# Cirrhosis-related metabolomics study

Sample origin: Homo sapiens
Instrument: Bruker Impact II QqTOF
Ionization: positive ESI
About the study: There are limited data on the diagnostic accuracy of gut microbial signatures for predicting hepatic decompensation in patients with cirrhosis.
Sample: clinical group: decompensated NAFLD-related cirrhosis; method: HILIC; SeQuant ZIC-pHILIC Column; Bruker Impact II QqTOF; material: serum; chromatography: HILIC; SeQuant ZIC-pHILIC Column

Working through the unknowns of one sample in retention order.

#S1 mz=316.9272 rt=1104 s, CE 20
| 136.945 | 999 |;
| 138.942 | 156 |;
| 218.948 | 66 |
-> Reads as inorganic or metal-containing ion. Estimated probability 0.80.

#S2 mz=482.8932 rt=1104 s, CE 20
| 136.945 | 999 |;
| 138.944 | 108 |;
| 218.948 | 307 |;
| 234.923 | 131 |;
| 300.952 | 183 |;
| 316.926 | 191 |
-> Reads as inorganic or metal-containing ion. Estimated probability 0.80.

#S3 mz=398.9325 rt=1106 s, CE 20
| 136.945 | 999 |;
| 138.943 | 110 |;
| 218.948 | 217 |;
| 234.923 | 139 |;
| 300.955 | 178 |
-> Reads as inorganic or metal-containing ion. Estimated probability 0.80.

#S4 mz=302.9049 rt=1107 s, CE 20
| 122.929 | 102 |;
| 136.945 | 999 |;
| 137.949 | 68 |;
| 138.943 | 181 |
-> Reads as inorganic or metal-containing ion. Estimated probability 0.80.

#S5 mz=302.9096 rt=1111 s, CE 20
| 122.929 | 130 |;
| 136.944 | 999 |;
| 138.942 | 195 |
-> Reads as inorganic or metal-containing ion. Estimated probability 0.80.

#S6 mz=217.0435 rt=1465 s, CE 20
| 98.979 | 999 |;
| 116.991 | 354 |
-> Reads as inorganic or metal-containing ion. Estimated probability 0.80.

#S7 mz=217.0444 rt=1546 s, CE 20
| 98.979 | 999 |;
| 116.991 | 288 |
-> Reads as inorganic or metal-containing ion. A better scan would help confirm this. Estimated probability 0.78.

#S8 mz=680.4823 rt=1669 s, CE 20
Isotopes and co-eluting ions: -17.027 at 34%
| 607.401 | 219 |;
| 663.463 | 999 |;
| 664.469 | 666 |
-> Best ion formula, uncertain: C42H67NO4P+.

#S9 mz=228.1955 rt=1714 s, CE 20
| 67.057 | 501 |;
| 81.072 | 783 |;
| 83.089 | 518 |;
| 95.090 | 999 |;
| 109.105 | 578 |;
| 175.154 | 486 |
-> Best ion formula, uncertain: C13H26NO2+. A better scan would help confirm this. Much of the strong signal is not assigned to this ion.

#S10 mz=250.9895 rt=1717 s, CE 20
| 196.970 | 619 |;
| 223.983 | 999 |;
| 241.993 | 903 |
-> Reads as inorganic or metal-containing ion. A better scan would help confirm this. Estimated probability 0.77.

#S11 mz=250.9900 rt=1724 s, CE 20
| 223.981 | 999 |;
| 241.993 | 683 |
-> Reads as inorganic or metal-containing ion. A better scan would help confirm this. Estimated probability 0.78.

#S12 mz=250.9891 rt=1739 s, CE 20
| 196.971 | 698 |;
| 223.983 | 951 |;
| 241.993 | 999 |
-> Reads as inorganic or metal-containing ion. A better scan would help confirm this. Estimated probability 0.74.

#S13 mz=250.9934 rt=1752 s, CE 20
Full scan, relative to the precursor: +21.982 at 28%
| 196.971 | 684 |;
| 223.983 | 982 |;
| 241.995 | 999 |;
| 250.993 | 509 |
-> Reads as inorganic or metal-containing ion. A better scan would help confirm this. Estimated probability 0.78.

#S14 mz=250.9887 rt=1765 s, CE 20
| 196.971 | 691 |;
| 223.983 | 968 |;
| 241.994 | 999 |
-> Reads as inorganic or metal-containing ion. A better scan would help confirm this. Estimated probability 0.73.

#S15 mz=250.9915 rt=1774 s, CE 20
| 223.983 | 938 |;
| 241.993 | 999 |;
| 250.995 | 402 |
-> Reads as inorganic or metal-containing ion. A better scan would help confirm this. Estimated probability 0.78.

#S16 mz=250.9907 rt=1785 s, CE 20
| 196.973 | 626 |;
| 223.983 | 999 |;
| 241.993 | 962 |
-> Reads as inorganic or metal-containing ion. Estimated probability 0.80.
